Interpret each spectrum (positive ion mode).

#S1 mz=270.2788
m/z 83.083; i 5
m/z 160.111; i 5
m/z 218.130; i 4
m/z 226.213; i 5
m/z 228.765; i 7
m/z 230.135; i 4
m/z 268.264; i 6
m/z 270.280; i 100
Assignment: Composition C17H36NO+; not identified further. A better scan would help confirm this. RT = 8.0 min

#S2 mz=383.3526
m/z 83.085; i 6; ann C6H11+
m/z 86.095; i 4
m/z 93.069; i 11; ann C7H9+
m/z 95.014; i 6
m/z 109.101; i 100; ann C8H13+
m/z 110.104; i 18
m/z 111.115; i 4
m/z 125.007; i 5
m/z 127.117; i 9
m/z 128.106; i 11
m/z 145.098; i 6
m/z 161.130; i 6
m/z 162.077; i 4
m/z 165.165; i 5
m/z 196.049; i 4
m/z 240.240; i 12
m/z 338.345; i 5
m/z 346.258; i 4
m/z 363.312; i 6
m/z 365.324; i 6
m/z 366.339; i 5
m/z 381.281; i 10
Assignment: Ion formula probably C24H47O3+. RT = 7.9 min

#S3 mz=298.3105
m/z 256.265; i 96; ann C16H34NO+ loss of C3H6
m/z 257.265; i 10
m/z 258.279; i 3
m/z 282.315; i 3
m/z 298.310; i 100; ann C19H40NO+ (precursor)
Assignment: Ion C19H40NO+, likely [M+H]+ of C19H39NO; structure open. Likely class: Fatty Acyls. A better scan would help confirm this. RT = 8.0 min

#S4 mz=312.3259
m/z 85.102; i 1; ann C6H13+
m/z 88.077; i 5; ann C4H10NO+
m/z 107.085; i 1; ann C8H11+
m/z 109.099; i 1
m/z 218.153; i 1
m/z 223.107; i 1
m/z 295.937; i 1
m/z 309.218; i 1
m/z 310.312; i 1
m/z 312.326; i 100; ann C20H42NO+ (precursor)
Assignment: Ion C20H42NO+, likely [M+H]+ of C20H41NO; structure open. RT = 8.1 min.
Ranked candidates for C20H41NO [M+H]+: 4-hexadecylmorpholine, CCCCCCCCCCCCCCCCN1CCOCC1, p=14%; something else, p=86%

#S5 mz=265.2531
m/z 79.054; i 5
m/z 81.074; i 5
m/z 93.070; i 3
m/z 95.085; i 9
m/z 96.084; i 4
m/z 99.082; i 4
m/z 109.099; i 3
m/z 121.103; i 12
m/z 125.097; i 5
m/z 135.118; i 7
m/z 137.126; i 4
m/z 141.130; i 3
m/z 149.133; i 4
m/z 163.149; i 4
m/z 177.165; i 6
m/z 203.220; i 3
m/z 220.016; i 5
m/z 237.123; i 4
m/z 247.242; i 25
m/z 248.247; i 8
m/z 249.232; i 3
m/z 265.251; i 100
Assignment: Composition C18H33O+; not identified further. RT = 7.8 min

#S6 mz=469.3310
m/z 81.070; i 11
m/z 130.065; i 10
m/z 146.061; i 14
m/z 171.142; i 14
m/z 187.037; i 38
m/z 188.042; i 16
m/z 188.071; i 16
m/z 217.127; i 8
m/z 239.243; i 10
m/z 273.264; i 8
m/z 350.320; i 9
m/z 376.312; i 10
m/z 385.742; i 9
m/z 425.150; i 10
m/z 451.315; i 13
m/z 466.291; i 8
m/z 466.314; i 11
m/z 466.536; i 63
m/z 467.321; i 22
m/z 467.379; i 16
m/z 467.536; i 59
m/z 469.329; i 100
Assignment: Ion formula probably C30H45O4+. Some main peaks are unassigned, so the spectrum may be mixed. RT = 7.9 min

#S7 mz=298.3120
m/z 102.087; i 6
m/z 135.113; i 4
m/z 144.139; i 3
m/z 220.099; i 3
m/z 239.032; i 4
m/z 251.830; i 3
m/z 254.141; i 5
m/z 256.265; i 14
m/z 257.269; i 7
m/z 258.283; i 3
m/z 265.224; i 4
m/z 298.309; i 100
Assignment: Precursor loses C3H6 to 256.265. Fragments with one fitting formula: 144.139 C8H18NO+. RT = 8.0 min

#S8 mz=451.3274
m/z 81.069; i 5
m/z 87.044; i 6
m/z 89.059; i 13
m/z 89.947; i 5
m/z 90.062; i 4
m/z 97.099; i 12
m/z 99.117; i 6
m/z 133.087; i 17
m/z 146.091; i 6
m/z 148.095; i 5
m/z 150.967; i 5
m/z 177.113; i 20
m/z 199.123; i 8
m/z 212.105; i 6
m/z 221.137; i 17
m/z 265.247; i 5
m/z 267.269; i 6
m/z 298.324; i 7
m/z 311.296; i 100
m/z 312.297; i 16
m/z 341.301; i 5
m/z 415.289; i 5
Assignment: Fragments with one fitting formula: 99.117 C7H15+, 87.044 C4H7O2+. RT = 8.0 min

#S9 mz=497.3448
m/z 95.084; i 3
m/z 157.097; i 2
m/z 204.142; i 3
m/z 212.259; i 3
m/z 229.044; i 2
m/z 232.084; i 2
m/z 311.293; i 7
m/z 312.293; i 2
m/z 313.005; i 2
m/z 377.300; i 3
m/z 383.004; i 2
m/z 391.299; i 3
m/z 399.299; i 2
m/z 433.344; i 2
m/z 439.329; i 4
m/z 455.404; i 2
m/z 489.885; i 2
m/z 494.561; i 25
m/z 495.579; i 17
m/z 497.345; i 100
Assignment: Ion formula probably C26H50NaO7+. This ion alone may not settle the call. RT = 8.1 min

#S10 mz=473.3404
m/z 87.043; i 3
m/z 89.059; i 20
m/z 95.085; i 8; ann C7H11+
m/z 124.090; i 3
m/z 133.086; i 27
m/z 134.088; i 4
m/z 143.105; i 3
m/z 146.090; i 3
m/z 177.111; i 16
m/z 221.134; i 6
m/z 267.267; i 9
m/z 268.274; i 3
m/z 311.295; i 100; ann C20H39O2+ loss of C11H7Na
m/z 312.299; i 15
m/z 471.314; i 4
Assignment: Likely Phylloquinone, CC(=CCC1=C(C)C(=O)c2ccccc2C1=O)CCCC(C)CCCC(C)CCCC(C)C or a close isomer (C31H46O2, [M+Na]+). A better scan would help confirm this. RT = 7.9 min.
Ranked candidates for C31H46O2 [M+Na]+: Phylloquinone, CC(=CCC1=C(C)C(=O)c2ccccc2C1=O)CCCC(C)CCCC(C)CCCC(C)C, p=41%; something else, p=59%

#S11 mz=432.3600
m/z 98.985; i 5
m/z 150.070; i 7
m/z 151.075; i 23; ann C9H11O2+
m/z 152.079; i 5
m/z 191.108; i 7; ann C12H15O2+
m/z 413.339; i 4
m/z 414.349; i 100; ann C26H44N3O+ loss of H2O
m/z 415.352; i 27
m/z 416.356; i 6
m/z 432.356; i 9; ann C26H46N3O2+ (precursor)
Assignment: Ion formula probably C26H46N3O2+. A better scan would help confirm this. RT = 7.8 min

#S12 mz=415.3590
m/z 123.042; i 3
m/z 136.050; i 3
m/z 151.075; i 100; ann C9H11O2+
m/z 152.075; i 9
m/z 161.057; i 8
m/z 175.150; i 4
m/z 177.091; i 13; ann C11H13O2+
m/z 178.095; i 3
m/z 191.107; i 21; ann C12H15O2+
m/z 205.125; i 5
m/z 309.287; i 4
m/z 317.238; i 4
m/z 363.176; i 3
m/z 395.326; i 4
m/z 399.354; i 3
m/z 413.338; i 8
Assignment: Composition C28H47O2+; not identified further. A better scan would help confirm this. RT = 7.9 min.
Ranked candidates for C28H46O2 [M+H]+: CC(=CCCC1(C)CCc2cc(O)c(C)c(C)c2O1)CCCC(C)CCCC(C)C, p=8%; dehydro-gamma-tocopherol, Cc1c(O)cc2c(c1C)OC(C)(CCCC(C)CCCC(C)CCCC(C)C)C=C2, p=7%; CC(=CCCC(C)CCCC1(C)CCc2cc(O)c(C)c(C)c2O1)CCCC(C)C, p=7%; CC(C)=CCCC(C)CCCC(C)CCCC1(C)CCc2cc(O)c(C)c(C)c2O1, p=7%; CC(=CCCC(C)CCCC1(C)CCc2c(C)c(O)cc(C)c2O1)CCCC(C)C, p=5%; something else, p=66%

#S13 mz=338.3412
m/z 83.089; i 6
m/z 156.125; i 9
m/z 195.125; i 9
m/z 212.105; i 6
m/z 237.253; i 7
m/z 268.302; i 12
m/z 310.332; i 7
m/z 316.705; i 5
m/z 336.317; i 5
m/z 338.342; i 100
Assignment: Ion formula probably C22H44NO+. A better scan would help confirm this. RT = 8.1 min

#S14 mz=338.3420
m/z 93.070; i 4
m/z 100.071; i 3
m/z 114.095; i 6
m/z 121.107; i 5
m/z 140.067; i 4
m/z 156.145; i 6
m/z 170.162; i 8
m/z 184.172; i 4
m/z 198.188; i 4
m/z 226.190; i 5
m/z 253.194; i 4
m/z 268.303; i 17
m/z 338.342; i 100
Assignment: Ion formula probably C22H44NO+. A better scan would help confirm this. RT = 8.1 min

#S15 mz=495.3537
m/z 80.051; i 4
m/z 89.059; i 30
m/z 90.064; i 7
m/z 102.061; i 3
m/z 109.101; i 5; ann C8H13+
m/z 111.074; i 4
m/z 124.081; i 10
m/z 125.135; i 4
m/z 131.072; i 5
m/z 133.087; i 36
m/z 146.099; i 4
m/z 171.140; i 5
m/z 177.111; i 28
m/z 179.135; i 4
m/z 199.167; i 5
m/z 221.137; i 16
m/z 298.284; i 8
m/z 311.295; i 100; ann C20H39O2+ loss of C4H13N2O4P
m/z 312.300; i 28
m/z 313.302; i 3
m/z 492.424; i 3
m/z 493.368; i 4
Assignment: Ion formula probably C24H52N2O6P+. A better scan would help confirm this. RT = 7.9 min

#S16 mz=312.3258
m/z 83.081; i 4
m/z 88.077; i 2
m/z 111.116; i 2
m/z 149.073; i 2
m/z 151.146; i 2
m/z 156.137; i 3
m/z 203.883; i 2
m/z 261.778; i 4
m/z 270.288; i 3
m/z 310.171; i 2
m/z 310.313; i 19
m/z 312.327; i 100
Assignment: Composition C20H42NO+; not identified further. A better scan would help confirm this. RT = 8.1 min

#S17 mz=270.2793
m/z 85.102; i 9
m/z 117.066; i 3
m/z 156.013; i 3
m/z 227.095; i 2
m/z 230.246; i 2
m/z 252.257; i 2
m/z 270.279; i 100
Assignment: Ion formula probably C17H36NO+. RT = 8.1 min

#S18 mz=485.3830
m/z 81.070; i 2; ann C6H9+
m/z 110.105; i 2
m/z 111.120; i 3
m/z 159.041; i 2
m/z 167.184; i 2
m/z 170.074; i 2
m/z 173.099; i 3
m/z 175.129; i 2
m/z 219.063; i 1
m/z 223.077; i 2
m/z 231.209; i 2
m/z 249.254; i 2
m/z 311.294; i 18; ann C20H39O2+ loss of C8H14O4
m/z 312.303; i 4
m/z 320.118; i 3
m/z 391.338; i 2
m/z 423.057; i 2
m/z 449.342; i 2
m/z 463.250; i 2
m/z 466.296; i 2
m/z 471.309; i 2
m/z 485.384; i 100; ann C28H53O6+ (precursor)
Assignment: Ion formula probably C28H53O6+. RT = 8.0 min.
Ranked candidates for C28H52O6 [M+H]+: CC(C)CCCCCCCOC(=O)OC1CCC(OC(=O)OCCCCCCCC(C)C)CC1, p=4%; CC(C)CCCCCCCCCOC(=O)OC1CCCCC1OC(=O)OCCCCCC(C)C, p=4%; CC(C)CCCCCCCCOC(=O)OC1CCCCC1OC(=O)OCCCCCCC(C)C, p=4%; CC(C)CCCCCCCOC(=O)OC1CCCCC1OC(=O)OCCCCCCCC(C)C, p=4%; CC(C)CCCCCCCCOC(=O)OC1CCC(OC(=O)OCCCCCCC(C)C)CC1, p=3%; something else, p=81%

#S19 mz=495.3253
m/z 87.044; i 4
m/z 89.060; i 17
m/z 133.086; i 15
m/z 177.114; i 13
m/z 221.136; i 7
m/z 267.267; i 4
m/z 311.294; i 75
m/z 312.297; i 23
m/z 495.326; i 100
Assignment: Fragments with one fitting formula: 133.086 C6H13O3+, 89.060 C4H9O2+. RT = 7.9 min

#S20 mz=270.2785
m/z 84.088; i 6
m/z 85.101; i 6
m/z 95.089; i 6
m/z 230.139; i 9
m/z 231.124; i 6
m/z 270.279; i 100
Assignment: Ion formula probably C17H36NO+. A better scan would help confirm this. RT = 8.1 min

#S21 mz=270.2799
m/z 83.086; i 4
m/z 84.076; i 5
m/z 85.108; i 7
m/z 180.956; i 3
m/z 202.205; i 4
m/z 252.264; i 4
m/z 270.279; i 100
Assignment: Composition C17H36NO+; not identified further. A better scan would help confirm this. RT = 8.1 min

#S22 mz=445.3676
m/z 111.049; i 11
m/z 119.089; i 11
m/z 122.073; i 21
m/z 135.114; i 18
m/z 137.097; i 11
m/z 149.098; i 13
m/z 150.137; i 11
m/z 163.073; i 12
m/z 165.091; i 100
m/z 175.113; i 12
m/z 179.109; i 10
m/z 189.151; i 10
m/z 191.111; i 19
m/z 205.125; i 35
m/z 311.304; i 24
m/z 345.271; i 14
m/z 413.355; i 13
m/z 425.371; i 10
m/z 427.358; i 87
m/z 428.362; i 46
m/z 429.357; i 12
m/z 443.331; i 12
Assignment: Composition C29H49O3+; not identified further. RT = 8.1 min

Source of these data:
Organism or sample type: Homo sapiens
Acquired on: maXis impact HD
Method: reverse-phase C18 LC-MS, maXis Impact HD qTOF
Material: stool (fecal swab)
Extract: 90% ethanol-water
Project: American Gut Phase 1 - Metabolomics
